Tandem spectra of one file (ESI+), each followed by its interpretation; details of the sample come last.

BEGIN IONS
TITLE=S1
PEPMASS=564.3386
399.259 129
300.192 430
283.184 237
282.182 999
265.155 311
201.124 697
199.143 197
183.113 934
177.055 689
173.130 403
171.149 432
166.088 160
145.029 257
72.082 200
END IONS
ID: Not annotated. Observed at 3.6 min.

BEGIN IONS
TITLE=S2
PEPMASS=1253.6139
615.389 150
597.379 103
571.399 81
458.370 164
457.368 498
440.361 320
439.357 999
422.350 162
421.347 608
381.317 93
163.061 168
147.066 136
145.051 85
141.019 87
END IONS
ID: Tentatively CC1OC(OC2C(OC3C(OC4CCC5(C)C(CCC6(C)C5CC=C5C7CC(C)(C)C(O)C(OC8OCC(O)C(OC9OC(CO)C(O)C(O)C9O)C8O)C7(C)CCC56C)C4(C)CO)OC(C(=O)O)C(O)C3O)OC(CO)C(O)C2O)C(O)C(O)C1O or a related isomer (C59H96O28, [M+H]+). Likely class: Prenol lipids. Observed at 3.9 min.
Peak assignments: 141.019 = C6H5O4+; 145.051 = C6H9O4+; 147.066 = C6H11O4+; 163.061 = C6H11O5+; 381.317 = C27H41O+; 421.347 = C30H45O+; 439.357 = C30H47O2+; 457.368 = C30H49O3+

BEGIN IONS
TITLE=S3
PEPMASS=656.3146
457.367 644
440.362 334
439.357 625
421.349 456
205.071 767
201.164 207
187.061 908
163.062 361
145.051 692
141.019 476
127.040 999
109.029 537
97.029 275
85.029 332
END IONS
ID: Fragments with one fitting formula: 127.040 C6H7O3+, 109.029 C6H5O2+, 97.029 C5H5O2+, 85.029 C4H5O2+. Observed at 4.1 min.

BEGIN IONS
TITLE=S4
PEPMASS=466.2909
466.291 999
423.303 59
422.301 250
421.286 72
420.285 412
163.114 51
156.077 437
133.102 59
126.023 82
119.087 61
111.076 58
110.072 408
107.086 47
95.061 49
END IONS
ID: Tentative composition C24H40N3O6+. Observed at 4.1 min.
Peak assignments: 95.061 = C5H7N2+; 107.086 = C8H11+; 110.072 = C5H8N3+; 119.087 = C9H11+; 133.102 = C10H13+; 156.077 = C6H10N3O2+; 466.291 = C24H40N3O6+ (precursor)

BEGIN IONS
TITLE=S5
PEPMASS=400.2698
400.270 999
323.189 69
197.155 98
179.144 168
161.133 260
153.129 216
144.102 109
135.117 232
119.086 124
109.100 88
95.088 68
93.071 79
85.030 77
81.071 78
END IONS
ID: Likely formula C21H37NO6 ([M+H]+, ion C21H38NO6+). Observed at 4.2 min.
Peak assignments: 81.071 = C6H9+; 85.030 = C4H5O2+; 93.071 = C7H9+; 119.086 = C9H11+; 135.117 = C10H15+; 144.102 = C7H14NO2+; 153.129 = C10H17O+; 161.133 = C12H17+; 179.144 = C12H19O+; 197.155 = C12H21O2+; 400.270 = C21H38NO6+ (precursor)

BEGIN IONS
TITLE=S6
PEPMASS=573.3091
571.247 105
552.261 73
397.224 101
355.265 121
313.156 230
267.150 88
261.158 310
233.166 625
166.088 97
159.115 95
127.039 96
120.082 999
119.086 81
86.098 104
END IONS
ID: Likely formula C33H40N4O5 ([M+H]+, ion C33H41N4O5+). Likely class: Polypeptides. Observed at 4.4 min.
Structure candidates for C33H40N4O5 [M+H]+, most likely first: CC(C)CC(N)C(=O)NC(Cc1ccccc1)C(=O)NC(Cc1ccccc1)C(=O)NC(Cc1ccccc1)C(=O)O (in silico), p=6%; CCC(C)C(NC(=O)C(N)Cc1ccccc1)C(=O)NC(Cc1ccccc1)C(=O)NC(Cc1ccccc1)C(=O)O (in silico), p=4%; CCC(C)C(N)C(=O)NC(Cc1ccccc1)C(=O)NC(Cc1ccccc1)C(=O)NC(Cc1ccccc1)C(=O)O (in silico), p=3%; something else, p=87%
Peak assignments: 119.086 = C9H11+; 120.082 = C8H10N+; 127.039 = C6H7O3+; 166.088 = C9H12NO2+; 233.166 = C14H21N2O+; 267.150 = C17H19N2O+; 313.156 = C18H21N2O3+; 355.265 = C24H35O2+; 397.224 = C22H29N4O3+

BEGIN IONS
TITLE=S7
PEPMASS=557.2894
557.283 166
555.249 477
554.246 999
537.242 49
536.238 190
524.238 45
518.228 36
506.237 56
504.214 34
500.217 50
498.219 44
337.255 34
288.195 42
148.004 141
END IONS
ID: Tentative composition C25H46N2NaO8S+. This ion alone may not settle the call. Much of the strong signal is not assigned to this ion. Observed at 4.4 min.

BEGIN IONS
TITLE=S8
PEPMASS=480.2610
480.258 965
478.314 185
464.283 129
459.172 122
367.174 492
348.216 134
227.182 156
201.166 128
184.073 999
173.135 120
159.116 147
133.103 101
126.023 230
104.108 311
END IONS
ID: Fragments with one fitting formula: 104.108 C5H14NO+. Observed at 4.4 min.

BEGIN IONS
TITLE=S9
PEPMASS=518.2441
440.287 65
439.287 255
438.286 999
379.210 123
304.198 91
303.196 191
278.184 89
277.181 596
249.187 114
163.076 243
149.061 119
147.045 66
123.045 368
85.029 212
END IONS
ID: Likely formula C24H39NO9S ([M+H]+, ion C24H40NO9S+). Observed at 4.5 min.
Structure candidates for C24H39NO9S [M+H]+, most likely first: C[N+](C)(C)CC(CC(=O)[O-])OC(=O)CCCCCCCCCCc1cc(O)cc(OS(=O)(=O)O)c1 (in silico), p=22%; something else, p=78%
Peak assignments: 85.029 = C4H5O2+; 123.045 = C7H7O2+; 147.045 = C9H7O2+; 149.061 = C9H9O2+; 163.076 = C10H11O2+; 249.187 = C16H25O2+; 277.181 = C17H25O3+; 303.196 = C19H27O3+; 438.286 = C24H40NO6+

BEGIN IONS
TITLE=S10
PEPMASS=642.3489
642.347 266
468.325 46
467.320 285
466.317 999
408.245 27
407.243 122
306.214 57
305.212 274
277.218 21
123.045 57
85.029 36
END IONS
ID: Likely formula C32H51NO12 ([M+H]+, ion C32H52NO12+). Observed at 4.5 min.
Structure candidates for C32H51NO12 [M+H]+, most likely first: C[N+](C)(C)CC(CC(=O)[O-])OC(=O)CCCCCCCCCCCCc1cc(O)cc(OC2OC(C(=O)O)C(O)C(O)C2O)c1 (in silico), p=16%; something else, p=84%
Peak assignments: 123.045 = C7H7O2+; 305.212 = C19H29O3+; 407.243 = C23H35O6+; 466.317 = C26H44NO6+; 642.347 = C32H52NO12+ (precursor)

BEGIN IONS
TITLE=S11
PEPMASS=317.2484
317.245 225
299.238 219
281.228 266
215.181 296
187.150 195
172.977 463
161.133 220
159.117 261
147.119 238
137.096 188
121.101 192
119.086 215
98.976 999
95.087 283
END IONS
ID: Composition C21H33O2+; not identified further. Much of the strong signal is not assigned to this ion. Observed at 4.6 min.

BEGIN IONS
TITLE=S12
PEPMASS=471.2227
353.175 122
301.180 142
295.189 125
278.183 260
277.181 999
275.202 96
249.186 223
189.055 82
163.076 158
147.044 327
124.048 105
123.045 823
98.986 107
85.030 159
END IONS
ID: Likely formula C23H34O10 ([M+H]+, ion C23H35O10+). Observed at 4.6 min.
Peak assignments: 85.030 = C4H5O2+; 123.045 = C7H7O2+; 147.044 = C9H7O2+; 163.076 = C10H11O2+; 189.055 = C11H9O3+; 249.186 = C16H25O2+; 275.202 = C18H27O2+; 277.181 = C17H25O3+; 301.180 = C19H25O3+; 353.175 = C22H25O4+

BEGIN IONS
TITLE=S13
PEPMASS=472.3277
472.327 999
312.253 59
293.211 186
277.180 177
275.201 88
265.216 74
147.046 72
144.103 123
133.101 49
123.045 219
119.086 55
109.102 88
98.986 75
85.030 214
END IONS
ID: Fragments with one fitting formula: 144.103 C7H14NO2+, 133.101 C10H13+, 123.045 C7H7O2+, 119.086 C9H11+, 109.102 C8H13+. Observed at 4.6 min.

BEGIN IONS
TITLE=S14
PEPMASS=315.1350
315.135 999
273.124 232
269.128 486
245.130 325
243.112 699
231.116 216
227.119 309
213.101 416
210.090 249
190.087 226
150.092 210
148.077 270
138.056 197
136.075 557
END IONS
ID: Likely formula C17H18N2O4 ([M+H]+, ion C17H19N2O4+). A better scan would help confirm this. Observed at 4.7 min.
Peak assignments: 138.056 = C7H8NO2+; 148.077 = C9H10NO+; 150.092 = C9H12NO+; 190.087 = C11H12NO2+; 210.090 = C11H14O4+•; 213.101 = C10H15NO4+•; 227.119 = C14H15N2O+; 245.130 = C14H17N2O2+; 269.128 = C16H17N2O2+; 273.124 = C15H17N2O3+; 315.135 = C17H19N2O4+ (precursor)

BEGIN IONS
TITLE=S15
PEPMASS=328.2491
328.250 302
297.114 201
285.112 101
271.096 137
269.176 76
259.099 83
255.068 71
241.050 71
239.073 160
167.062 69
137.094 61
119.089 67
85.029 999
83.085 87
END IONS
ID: Tentative composition C18H34NO4+. Observed at 4.8 min.
Peak assignments: 85.029 = C4H5O2+; 269.176 = C15H25O4+; 328.250 = C18H34NO4+ (precursor)

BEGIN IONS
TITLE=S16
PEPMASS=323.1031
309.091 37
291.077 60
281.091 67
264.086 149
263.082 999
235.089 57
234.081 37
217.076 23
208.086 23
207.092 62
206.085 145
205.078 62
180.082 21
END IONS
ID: [M+H]+ of C18H14N2O4; best candidate, uncertain: COC(=O)c1cc2c([nH]c3ccccc32)c(-c2ccc(CO)o2)n1. Observed at 4.8 min.
Structure candidates for C18H14N2O4 [M+H]+, most likely first: COC(=O)c1cc2c([nH]c3ccccc32)c(-c2ccc(CO)o2)n1, p=63%; something else, p=37%
Peak assignments: 206.085 = C14H10N2+•; 207.092 = C14H11N2+; 263.082 = C16H11N2O2+; 291.077 = C17H11N2O3+

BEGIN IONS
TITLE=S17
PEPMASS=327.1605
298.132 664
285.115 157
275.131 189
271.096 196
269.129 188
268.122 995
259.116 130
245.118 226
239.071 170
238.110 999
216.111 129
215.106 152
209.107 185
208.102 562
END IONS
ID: Reads as metal adduct ion. Observed at 5.0 min.

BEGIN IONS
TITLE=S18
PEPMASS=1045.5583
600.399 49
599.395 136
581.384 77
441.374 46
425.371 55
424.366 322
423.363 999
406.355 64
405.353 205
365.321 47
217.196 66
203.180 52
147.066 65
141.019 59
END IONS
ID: Likely formula C52H84O21 ([M+H]+, ion C52H85O21+). Observed at 5.2 min.
Peak assignments: 141.019 = C6H5O4+; 147.066 = C6H11O4+; 203.180 = C15H23+; 217.196 = C16H25+; 365.321 = C27H41+; 405.353 = C30H45+; 423.363 = C30H47O+; 441.374 = C30H49O2+; 581.384 = C36H53O6+; 599.395 = C36H55O7+

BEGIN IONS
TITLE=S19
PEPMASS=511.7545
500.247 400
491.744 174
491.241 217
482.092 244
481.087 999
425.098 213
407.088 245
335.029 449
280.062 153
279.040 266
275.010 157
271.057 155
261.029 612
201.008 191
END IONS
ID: Unassigned. Observed at 5.2 min.

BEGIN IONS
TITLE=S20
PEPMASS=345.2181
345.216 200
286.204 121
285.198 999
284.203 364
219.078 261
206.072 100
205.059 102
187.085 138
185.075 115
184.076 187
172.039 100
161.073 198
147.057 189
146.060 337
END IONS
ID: Likely formula C20H28N2O3 ([M+H]+, ion C20H29N2O3+). Observed at 5.3 min.
Peak assignments: 146.060 = C9H8NO+; 147.057 = C8H7N2O+; 161.073 = C9H9N2O+; 172.039 = C10H6NO2+; 184.076 = C12H10NO+; 219.078 = C11H11N2O3+; 284.203 = C19H26NO+; 285.198 = C18H25N2O+; 286.204 = C18H26N2O+•; 345.216 = C20H29N2O3+ (precursor)

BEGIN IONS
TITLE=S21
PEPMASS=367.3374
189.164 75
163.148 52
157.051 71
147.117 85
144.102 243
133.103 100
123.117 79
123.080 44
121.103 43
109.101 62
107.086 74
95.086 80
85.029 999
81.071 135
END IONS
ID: Fragments with one fitting formula: 133.103 C10H13+, 123.117 C9H15+, 109.101 C8H13+, 107.086 C8H11+, 95.086 C7H11+, 85.029 C4H5O2+. Observed at 5.4 min.

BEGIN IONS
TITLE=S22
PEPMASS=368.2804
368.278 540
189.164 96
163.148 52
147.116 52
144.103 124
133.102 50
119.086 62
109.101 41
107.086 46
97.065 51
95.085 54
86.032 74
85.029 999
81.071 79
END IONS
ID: Tentative formulas, best first: C21H38NO4+, score 0.80. Under C21H38NO4+: peaks explained: 189.164 C14H21+, 163.148 C12H19+, 144.103 C7H14NO2+, 133.102 C10H13+, 119.086 C9H11+, 109.101 C8H13+, 107.086 C8H11+, 97.065 C6H9O+, 85.029 C4H5O2+. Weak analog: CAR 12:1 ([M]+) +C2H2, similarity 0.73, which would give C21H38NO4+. Observed at 5.4 min.

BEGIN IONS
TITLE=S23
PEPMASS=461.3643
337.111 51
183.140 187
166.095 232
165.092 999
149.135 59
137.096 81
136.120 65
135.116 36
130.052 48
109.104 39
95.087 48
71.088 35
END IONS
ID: Tentative formulas, best first: C29H49O4+, score 0.32. Observed at 5.9 min.

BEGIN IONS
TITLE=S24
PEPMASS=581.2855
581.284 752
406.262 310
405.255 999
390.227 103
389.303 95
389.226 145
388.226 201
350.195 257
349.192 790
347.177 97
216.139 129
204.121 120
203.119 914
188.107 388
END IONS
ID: Losses from the precursor: C6H8O6 to 405.255. Observed at 6.0 min.

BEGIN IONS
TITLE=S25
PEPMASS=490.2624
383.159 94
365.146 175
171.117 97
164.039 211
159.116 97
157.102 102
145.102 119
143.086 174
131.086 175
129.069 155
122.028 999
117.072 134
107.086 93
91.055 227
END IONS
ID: Fragments with one fitting formula: 171.117 C13H15+, 157.102 C12H13+, 145.102 C11H13+, 143.086 C11H11+, 131.086 C10H11+, 107.086 C8H11+, 91.055 C7H7+. Observed at 6.6 min.

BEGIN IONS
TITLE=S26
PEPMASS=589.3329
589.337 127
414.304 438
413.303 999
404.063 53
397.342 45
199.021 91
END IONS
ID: Tentative composition C31H50NaO9+. This ion alone may not settle the call. Observed at 6.8 min.
Peak assignments: 413.303 = C25H42NaO3+; 589.337 = C31H50NaO9+ (precursor)

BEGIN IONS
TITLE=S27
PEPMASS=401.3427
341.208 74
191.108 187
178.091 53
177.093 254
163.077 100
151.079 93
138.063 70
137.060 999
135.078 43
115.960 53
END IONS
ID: Tentative composition C27H45O2+. This spectrum alone may not be enough to confirm it. Observed at 6.9 min.
Structure candidates for C27H44O2 [M+H]+, most likely first: CC(=CCCC(C)CCCC1(C)CCc2cc(O)cc(C)c2O1)CCCC(C)C, p=19%; C=C(CCCC(C)CCCC(C)CCCC(C)C)CCC1=CC(=O)C=C(C)C1=O, p=3%; something else, p=78%
Peak assignments: 137.060 = C8H9O2+; 163.077 = C10H11O2+; 191.108 = C12H15O2+

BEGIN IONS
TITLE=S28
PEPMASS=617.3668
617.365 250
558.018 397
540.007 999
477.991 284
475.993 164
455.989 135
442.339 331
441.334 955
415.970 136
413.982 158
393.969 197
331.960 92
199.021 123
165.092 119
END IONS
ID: Tentative composition C33H54NaO9+. Much of the strong signal is not assigned to this ion. Observed at 6.9 min.

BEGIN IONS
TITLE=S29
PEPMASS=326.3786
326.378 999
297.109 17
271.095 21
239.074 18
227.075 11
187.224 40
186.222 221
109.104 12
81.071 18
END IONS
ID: Tentatively Didecyl-dimethylammonium, CCCCCCCCCC[N+](C)(C)CCCCCCCCCC or a related isomer (C22H48N, [M]+). Likely class: Organonitrogen compounds. Observed at 7.1 min.
Structure candidates for C22H48N [M]+, most likely first: Didecyl-dimethylammonium, CCCCCCCCCC[N+](C)(C)CCCCCCCCCC, p=64%; something else, p=36%
Peak assignments: 186.222 = C12H28N+; 326.378 = C22H48N+ (precursor)

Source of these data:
Species: Mus musculus
Acquired on: maXis
Study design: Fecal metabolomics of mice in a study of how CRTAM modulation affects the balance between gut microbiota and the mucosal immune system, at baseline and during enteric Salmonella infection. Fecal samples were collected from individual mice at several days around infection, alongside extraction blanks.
Sample: material: feces; extract: 50% methanol; health: healthy; sex: female; time: day 0; method: C18 reverse phase, positive ESI, Bruker maXis Impact; treatment: Salmonella infection
Title: SEED - Mouse Fecal Samples
